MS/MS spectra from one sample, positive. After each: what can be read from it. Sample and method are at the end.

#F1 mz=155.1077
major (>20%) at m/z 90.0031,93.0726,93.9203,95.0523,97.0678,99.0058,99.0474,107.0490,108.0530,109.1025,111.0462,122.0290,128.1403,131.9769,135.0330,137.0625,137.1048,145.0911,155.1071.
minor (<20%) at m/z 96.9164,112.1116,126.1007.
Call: Ion formula probably C9H15O2+. A better scan would help confirm this. Some main peaks are unassigned, so the spectrum may be mixed. Retention time: 99 s.

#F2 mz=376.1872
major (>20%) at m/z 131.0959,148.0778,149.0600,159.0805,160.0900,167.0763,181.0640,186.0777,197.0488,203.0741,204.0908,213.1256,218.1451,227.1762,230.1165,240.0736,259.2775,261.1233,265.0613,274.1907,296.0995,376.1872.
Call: Ion formula probably C19H26N3O5+. This spectrum alone may not be enough to confirm it. Retention time: 99 s.

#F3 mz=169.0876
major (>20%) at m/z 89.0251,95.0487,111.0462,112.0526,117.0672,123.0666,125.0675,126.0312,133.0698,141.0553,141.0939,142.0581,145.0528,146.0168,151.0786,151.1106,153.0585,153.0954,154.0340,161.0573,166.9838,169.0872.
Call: Neutral losses: C2H4 to 141.0553. Retention time: 99 s.

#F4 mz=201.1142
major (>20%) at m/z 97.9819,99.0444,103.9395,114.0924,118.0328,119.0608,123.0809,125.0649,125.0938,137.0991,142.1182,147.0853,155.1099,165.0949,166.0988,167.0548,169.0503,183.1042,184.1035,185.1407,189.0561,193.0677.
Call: Small ions: 123.0809 C8H11O+, 99.0444 C5H7O2+. Retention time: 100 s.

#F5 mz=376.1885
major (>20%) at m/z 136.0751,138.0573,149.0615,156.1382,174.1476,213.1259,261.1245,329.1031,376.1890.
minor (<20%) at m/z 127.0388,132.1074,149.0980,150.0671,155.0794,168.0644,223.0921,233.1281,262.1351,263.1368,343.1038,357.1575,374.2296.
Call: Small ions: 156.1382 C9H18NO+, 127.0388 C6H7O3+. Retention time: 100 s.

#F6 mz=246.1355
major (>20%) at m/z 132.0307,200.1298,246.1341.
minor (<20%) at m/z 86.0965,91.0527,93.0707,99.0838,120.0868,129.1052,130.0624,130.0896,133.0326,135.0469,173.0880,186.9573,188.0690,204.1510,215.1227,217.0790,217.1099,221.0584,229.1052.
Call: Ion formula probably C11H20NO5+. A better scan would help confirm this. Some main peaks are unassigned, so the spectrum may be mixed. Retention time: 106 s.

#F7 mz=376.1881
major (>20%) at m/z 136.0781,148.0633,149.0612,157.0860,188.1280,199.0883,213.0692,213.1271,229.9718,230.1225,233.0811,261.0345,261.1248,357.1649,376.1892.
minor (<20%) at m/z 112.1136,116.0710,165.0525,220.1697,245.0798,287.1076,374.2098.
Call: Small ions: 157.0860 C8H13O3+, 116.0710 C5H10NO2+. Retention time: 106 s.

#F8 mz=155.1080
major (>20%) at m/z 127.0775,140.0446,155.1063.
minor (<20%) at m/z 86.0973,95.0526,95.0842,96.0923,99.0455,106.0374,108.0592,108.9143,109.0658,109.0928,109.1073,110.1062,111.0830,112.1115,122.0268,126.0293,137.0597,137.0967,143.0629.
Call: Neutral losses: H2O to 137.0967, C2H6O to 109.0658, C4H8 to 99.0455. Retention time: 108 s.

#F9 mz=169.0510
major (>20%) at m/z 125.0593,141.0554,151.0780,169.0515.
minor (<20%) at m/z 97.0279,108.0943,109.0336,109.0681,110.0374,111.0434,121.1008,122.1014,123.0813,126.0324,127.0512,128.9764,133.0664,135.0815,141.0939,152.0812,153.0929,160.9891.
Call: Neutral losses: CO to 141.0554. Retention time: 109 s.

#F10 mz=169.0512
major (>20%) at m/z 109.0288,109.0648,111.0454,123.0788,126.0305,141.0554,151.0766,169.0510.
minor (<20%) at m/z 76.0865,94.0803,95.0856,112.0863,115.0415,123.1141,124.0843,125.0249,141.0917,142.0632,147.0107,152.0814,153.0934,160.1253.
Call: Neutral losses: CO to 141.0554, C2H4O2 to 109.0288. Small ions: 109.0648 C7H9O+, 109.0288 C6H5O2+. Retention time: 111 s.

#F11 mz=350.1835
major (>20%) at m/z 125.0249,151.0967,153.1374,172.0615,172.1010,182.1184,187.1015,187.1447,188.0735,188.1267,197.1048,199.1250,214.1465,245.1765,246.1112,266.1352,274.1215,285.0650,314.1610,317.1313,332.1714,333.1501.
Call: Neutral losses: H2O to 332.1714, 2 H2O to 314.1610. Small ions: 153.1374 C9H17N2+. Retention time: 112 s.

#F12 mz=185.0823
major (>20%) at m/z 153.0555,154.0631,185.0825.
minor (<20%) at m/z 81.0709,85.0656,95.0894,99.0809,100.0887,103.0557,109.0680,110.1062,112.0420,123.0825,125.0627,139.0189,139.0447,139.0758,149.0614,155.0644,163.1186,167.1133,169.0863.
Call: Neutral losses: CH4O to 153.0555, 2 H2O to 149.0614, CH2O2 to 139.0758, C3H2O3 to 99.0809. Small ions: 169.0863 C9H13O3+, 99.0809 C6H11O+. Retention time: 120 s.

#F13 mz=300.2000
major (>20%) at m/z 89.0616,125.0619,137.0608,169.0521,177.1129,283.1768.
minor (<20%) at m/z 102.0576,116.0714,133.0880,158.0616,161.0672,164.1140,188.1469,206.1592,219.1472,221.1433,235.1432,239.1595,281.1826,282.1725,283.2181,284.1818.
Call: Ion formula probably C12H30NO7+. A better scan would help confirm this. Retention time: 121 s.

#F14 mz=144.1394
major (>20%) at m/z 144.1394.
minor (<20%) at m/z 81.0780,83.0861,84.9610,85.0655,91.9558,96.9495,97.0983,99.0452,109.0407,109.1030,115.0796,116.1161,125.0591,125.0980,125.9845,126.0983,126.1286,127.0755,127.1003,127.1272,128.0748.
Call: Neutral losses: H2O to 126.1286, C3H9N to 85.0655. Small ions: 83.0861 C6H11+. Retention time: 125 s.

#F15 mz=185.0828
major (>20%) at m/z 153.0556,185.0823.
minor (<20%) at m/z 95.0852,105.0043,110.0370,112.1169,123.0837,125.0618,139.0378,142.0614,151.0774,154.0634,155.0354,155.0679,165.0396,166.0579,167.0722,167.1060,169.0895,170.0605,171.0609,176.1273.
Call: Neutral losses: H2O to 167.0722, CH4O to 153.0556, C2H4O2 to 125.0618. Small ions: 95.0852 C7H11+. Retention time: 128 s.

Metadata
Organism: Homo sapiens
Acquired on: maXis
Preparation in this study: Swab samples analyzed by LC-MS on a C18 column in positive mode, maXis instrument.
Method: C18 column, positive mode, maXis
Material: swab, mouth
Project: Surferbiome London
